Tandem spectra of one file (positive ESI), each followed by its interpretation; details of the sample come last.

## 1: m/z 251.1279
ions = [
    (233.092, 13),
    (215.081, 7),
    (187.087, 5),
    (173.071, 7),
    (134.068, 11),
    (133.065, 100, "C9H9O+"),
    (111.044, 4, "C6H7O2+"),
    (91.893, 6),
    (59.050, 4, "C3H7O+")
]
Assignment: Likely formula C14H18O4 ([M+H]+, ion C14H19O4+). Retention 317 s.

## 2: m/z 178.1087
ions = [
    (178.109, 15, "C8H12N5+ precursor"),
    (161.083, 19, "C8H9N4+ (loss of NH3)"),
    (138.103, 4, "C7H12N3+ (loss of CN2)"),
    (137.082, 100, "C6H9N4+ (loss of C2H3N)"),
    (136.087, 17, "C7H10N3+ (loss of CH2N2)"),
    (120.056, 8, "C6H6N3+ (loss of C2H6N2)"),
    (110.071, 13, "C5H8N3+ (loss of C3H4N2)"),
    (109.076, 5, "C6H9N2+ (loss of C2H3N3)"),
    (108.081, 4),
    (97.040, 8),
    (96.056, 8, "C4H6N3+ (loss of C4H6N2)"),
    (96.045, 5),
    (95.060, 27, "C5H7N2+ (loss of C3H5N3)"),
    (91.893, 6),
    (91.891, 6),
    (56.014, 6)
]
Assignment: The ion is C8H12N5+. A better scan would help confirm this. Retention 438 s.

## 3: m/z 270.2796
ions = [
    (270.279, 100, "C17H36NO+ precursor"),
    (248.959, 7),
    (237.185, 10),
    (191.895, 8),
    (191.179, 13),
    (134.056, 7),
    (123.117, 8, "C9H15+"),
    (107.085, 9, "C8H11+"),
    (102.112, 6),
    (88.076, 20, "C4H10NO+"),
    (67.055, 8, "C5H7+"),
    (63.908, 5),
    (57.070, 19, "C4H9+")
]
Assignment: Likely formula C17H35NO ([M+H]+, ion C17H36NO+). Retention 264 s.
Possible structures for C17H35NO [M+H]+ (probability): Capsi-amide, CC(=O)NCCCCCCCCCCCCC(C)C 17%; not listed 83%

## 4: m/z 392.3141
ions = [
    (392.313, 4, "C22H43NNaO3+ precursor"),
    (262.178, 18, "C14H25NNaO2+"),
    (195.123, 54),
    (177.112, 6),
    (167.034, 4),
    (151.097, 7),
    (150.027, 11),
    (149.023, 100),
    (133.086, 32),
    (120.987, 4),
    (94.026, 6, "C3H5NNaO+"),
    (89.060, 69),
    (85.065, 7, "C5H9O+"),
    (81.019, 10),
    (71.086, 14, "C5H11+"),
    (57.070, 12, "C4H9+")
]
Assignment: Best ion formula, uncertain: C22H43NNaO3+. Retention 362 s.

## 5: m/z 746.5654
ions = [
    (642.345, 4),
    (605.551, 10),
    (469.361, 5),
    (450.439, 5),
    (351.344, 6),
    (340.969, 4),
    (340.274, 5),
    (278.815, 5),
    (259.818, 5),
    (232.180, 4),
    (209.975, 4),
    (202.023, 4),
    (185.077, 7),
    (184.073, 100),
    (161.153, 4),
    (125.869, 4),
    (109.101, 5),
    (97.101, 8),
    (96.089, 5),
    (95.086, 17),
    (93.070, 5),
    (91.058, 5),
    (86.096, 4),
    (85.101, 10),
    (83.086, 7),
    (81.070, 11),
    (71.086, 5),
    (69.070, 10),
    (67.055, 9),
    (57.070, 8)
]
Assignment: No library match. Formula: undetermined. Small ions: 109.101 C8H13+, 97.101 C7H13+, 95.086 C7H11+, 85.101 C6H13+, 83.086 C6H11+, 81.070 C6H9+, 71.086 C5H11+, 69.070 C5H9+, 67.055 C5H7+. Retention 432 s.

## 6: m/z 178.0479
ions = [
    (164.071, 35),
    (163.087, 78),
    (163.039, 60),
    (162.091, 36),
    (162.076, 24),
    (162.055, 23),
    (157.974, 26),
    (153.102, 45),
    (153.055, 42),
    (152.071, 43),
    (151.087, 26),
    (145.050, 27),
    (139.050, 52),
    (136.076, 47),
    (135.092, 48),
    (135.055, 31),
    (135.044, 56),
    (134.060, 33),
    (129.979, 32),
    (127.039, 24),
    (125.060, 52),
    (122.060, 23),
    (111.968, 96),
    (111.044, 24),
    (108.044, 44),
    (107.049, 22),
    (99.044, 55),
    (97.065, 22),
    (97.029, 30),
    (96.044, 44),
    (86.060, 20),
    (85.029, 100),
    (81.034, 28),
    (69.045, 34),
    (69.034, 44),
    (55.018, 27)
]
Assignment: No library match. Formula: undetermined. Small ions: 145.050 C6H9O4+, 127.039 C6H7O3+, 125.060 C7H9O2+, 122.060 C7H8NO+, 111.044 C6H7O2+, 108.044 C6H6NO+, 107.049 C7H7O+, 99.044 C5H7O2+, 97.065 C6H9O+, 97.029 C5H5O2+, 96.044 C5H6NO+, 86.060 C4H8NO+, 85.029 C4H5O2+, 81.034 C5H5O+, 69.045 C3H5N2+, 69.034 C4H5O+. Retention 560 s.

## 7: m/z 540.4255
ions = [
    (540.424, 23, "C31H58NO6+ precursor"),
    (488.805, 4),
    (420.825, 4),
    (341.324, 22),
    (340.321, 100, "C21H42NO2+"),
    (284.267, 7),
    (283.263, 32, "C18H35O2+"),
    (149.002, 4),
    (123.117, 36, "C9H15+"),
    (102.091, 18, "C5H12NO+"),
    (101.023, 5, "C4H5O3+"),
    (91.892, 7),
    (84.096, 4),
    (81.070, 14, "C6H9+"),
    (62.060, 6, "C2H8NO+")
]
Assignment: Likely formula C31H57NO6 ([M+H]+, ion C31H58NO6+). Likely class: Fatty Acyls. Retention 338 s.
Possible structures for C31H57NO6 [M+H]+ (probability): CCCCCCCCCCCCCCCC(=O)OCCN1C(C)(C)CC(OC(=O)CCC(=O)O)CC1(C)C (in silico) 23%; not listed 77%

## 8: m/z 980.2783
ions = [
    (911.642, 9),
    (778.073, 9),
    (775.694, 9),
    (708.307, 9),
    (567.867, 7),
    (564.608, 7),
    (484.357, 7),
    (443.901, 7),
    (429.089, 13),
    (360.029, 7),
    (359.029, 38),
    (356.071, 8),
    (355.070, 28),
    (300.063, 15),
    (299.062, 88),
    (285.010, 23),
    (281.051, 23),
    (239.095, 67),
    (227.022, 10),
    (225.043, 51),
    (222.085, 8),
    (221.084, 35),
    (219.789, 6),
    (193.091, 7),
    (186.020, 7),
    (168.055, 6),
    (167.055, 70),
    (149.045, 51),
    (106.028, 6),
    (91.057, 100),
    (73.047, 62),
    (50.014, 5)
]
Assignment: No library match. Formula: undetermined. Small ions: 168.055 C10H6N3+, 149.045 C5H9O5+, 106.028 C6H4NO+. Retention 480 s.

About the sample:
Species: Homo sapiens
Mass spectrometer: Q Exactive
Material: human milk
